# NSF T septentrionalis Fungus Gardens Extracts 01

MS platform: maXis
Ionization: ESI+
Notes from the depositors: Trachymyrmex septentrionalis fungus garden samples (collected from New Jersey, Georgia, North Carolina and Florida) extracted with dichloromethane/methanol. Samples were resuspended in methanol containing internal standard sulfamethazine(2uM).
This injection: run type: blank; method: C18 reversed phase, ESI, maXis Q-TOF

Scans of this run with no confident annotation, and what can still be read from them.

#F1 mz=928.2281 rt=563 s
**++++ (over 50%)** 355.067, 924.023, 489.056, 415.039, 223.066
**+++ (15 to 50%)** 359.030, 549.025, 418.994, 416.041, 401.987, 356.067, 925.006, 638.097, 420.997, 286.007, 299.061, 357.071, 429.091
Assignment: Likely siloxane background ion. This scan alone may not settle the call.

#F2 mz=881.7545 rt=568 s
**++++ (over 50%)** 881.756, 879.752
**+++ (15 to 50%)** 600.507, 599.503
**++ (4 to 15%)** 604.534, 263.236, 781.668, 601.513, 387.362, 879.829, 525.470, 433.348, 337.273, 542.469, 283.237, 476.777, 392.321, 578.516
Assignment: The ion is C55H102NaO6+. This ion alone may not settle the call.

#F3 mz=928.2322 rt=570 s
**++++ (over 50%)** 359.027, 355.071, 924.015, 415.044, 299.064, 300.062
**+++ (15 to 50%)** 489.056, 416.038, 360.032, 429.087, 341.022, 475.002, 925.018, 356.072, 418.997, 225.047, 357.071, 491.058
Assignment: Likely siloxane background ion.

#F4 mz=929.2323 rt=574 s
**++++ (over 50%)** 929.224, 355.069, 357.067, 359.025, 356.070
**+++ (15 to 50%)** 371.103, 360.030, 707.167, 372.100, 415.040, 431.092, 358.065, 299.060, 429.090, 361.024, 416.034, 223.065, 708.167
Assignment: Likely siloxane background ion.

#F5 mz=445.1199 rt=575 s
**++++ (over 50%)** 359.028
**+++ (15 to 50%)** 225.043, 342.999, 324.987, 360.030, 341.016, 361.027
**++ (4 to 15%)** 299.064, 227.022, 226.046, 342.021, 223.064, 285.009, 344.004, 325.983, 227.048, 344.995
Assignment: Likely siloxane background ion.

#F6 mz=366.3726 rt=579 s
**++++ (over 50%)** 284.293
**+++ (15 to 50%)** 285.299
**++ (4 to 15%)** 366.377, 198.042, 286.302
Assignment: C24H48NO+; most likely C24H47NO as [M+H]+. No structure assigned. This scan alone may not settle the call.
Peaks: 366.377 C24H48NO+ (precursor); 284.293 C18H38NO+
Candidates for C24H47NO [M+H]+, with the chance of each: N-cyclohexyloctadecanamide, CCCCCCCCCCCCCCCCCC(=O)NC1CCCCC1 (0.23); none of these (0.77)

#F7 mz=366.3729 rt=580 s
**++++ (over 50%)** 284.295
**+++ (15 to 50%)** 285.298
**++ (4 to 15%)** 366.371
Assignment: [M+H]+ of C24H47NO; a weak lead is N-cyclohexyloctadecanamide, CCCCCCCCCCCCCCCCCC(=O)NC1CCCCC1 or something close to it.
Peaks: 366.371 C24H48NO+ (precursor); 284.295 C18H38NO+
Candidates for C24H47NO [M+H]+, with the chance of each: N-cyclohexyloctadecanamide, CCCCCCCCCCCCCCCCCC(=O)NC1CCCCC1 (0.66); none of these (0.34)

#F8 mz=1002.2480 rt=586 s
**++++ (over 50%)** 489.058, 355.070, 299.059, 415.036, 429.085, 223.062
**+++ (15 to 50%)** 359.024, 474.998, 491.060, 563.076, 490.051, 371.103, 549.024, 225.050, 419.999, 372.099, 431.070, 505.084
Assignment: Likely siloxane background ion.

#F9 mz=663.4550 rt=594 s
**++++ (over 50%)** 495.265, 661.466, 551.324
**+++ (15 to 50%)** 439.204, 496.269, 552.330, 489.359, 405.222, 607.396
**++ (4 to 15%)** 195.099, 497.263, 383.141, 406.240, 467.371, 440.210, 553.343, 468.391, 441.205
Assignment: C42H64O4P+; most likely C42H63O4P as [M+H]+. No structure assigned.

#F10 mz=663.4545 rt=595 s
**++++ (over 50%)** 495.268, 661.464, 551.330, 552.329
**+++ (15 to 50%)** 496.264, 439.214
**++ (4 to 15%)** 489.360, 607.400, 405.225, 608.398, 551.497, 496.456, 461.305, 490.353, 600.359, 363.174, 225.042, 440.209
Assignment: The ion is C42H64O4P+.

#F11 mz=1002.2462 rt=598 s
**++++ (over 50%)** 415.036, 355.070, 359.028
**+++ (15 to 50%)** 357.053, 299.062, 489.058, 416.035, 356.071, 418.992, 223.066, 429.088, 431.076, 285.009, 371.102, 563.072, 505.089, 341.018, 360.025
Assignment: Likely siloxane background ion.

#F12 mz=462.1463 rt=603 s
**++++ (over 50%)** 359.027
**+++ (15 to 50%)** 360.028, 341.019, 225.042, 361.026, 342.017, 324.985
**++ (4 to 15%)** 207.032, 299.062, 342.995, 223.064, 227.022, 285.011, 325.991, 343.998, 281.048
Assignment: Likely siloxane background ion.

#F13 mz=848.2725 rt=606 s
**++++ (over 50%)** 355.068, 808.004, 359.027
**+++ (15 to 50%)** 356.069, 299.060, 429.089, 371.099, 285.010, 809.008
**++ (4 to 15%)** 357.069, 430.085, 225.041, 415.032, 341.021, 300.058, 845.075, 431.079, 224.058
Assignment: Likely siloxane background ion.

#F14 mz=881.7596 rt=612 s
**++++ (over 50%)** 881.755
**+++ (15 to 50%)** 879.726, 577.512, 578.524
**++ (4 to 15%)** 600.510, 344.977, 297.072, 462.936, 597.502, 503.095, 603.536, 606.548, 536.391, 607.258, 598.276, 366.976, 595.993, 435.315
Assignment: Best ion formula, uncertain: C57H101O6+. The call may need more than this one scan.

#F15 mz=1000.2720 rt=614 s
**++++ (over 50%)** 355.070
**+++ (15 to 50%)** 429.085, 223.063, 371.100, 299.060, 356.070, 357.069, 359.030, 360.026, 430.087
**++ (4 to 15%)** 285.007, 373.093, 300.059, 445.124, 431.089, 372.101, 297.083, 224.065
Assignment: Likely siloxane background ion.

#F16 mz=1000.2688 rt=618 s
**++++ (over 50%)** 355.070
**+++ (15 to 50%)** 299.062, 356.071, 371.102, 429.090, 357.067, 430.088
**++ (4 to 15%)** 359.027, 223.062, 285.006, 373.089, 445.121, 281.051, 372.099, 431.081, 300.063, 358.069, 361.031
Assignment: Likely siloxane background ion.

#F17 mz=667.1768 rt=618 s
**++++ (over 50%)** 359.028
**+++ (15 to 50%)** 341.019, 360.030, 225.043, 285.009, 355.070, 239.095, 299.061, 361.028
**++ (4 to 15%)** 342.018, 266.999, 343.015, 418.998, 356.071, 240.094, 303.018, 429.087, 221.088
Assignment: Likely siloxane background ion.

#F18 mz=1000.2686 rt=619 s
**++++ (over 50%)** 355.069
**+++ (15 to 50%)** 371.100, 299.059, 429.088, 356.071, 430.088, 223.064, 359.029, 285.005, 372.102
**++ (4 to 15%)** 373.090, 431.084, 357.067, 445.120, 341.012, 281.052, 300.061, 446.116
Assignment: Likely siloxane background ion.

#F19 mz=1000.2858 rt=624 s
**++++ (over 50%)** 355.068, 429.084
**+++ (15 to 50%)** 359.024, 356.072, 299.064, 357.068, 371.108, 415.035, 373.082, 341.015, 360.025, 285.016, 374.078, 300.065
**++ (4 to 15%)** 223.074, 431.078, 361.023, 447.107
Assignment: Likely siloxane background ion. This scan alone may not settle the call.

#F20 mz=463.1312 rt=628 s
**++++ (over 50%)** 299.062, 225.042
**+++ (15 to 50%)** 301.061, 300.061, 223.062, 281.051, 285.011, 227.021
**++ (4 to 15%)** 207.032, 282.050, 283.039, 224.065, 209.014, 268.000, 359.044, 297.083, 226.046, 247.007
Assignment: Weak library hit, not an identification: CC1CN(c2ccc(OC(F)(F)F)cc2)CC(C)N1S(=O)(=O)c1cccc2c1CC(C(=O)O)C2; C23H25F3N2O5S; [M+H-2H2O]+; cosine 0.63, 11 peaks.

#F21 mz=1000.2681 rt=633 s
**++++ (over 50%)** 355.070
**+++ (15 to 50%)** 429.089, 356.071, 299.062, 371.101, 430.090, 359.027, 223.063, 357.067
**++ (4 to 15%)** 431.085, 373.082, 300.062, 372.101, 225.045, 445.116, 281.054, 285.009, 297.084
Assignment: Likely siloxane background ion.

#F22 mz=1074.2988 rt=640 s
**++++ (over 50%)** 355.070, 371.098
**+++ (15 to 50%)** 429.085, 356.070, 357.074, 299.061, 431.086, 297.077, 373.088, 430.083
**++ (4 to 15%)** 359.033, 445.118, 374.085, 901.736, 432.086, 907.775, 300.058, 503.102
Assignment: Likely siloxane background ion.

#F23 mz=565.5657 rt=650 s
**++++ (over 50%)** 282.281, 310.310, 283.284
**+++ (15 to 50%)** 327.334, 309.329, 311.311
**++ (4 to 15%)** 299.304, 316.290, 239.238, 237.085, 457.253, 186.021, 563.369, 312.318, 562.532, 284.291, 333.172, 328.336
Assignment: The ion is C36H73N2O2+. This scan alone may not settle the call.

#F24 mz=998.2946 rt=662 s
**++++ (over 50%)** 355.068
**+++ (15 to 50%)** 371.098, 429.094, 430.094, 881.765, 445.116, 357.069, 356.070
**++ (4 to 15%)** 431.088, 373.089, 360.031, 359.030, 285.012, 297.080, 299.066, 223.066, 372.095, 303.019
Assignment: Likely siloxane background ion.

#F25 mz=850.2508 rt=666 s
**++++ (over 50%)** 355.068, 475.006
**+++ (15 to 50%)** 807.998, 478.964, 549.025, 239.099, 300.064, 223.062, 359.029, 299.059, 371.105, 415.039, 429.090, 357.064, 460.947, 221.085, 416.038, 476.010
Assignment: Likely siloxane background ion. This scan alone may not settle the call.
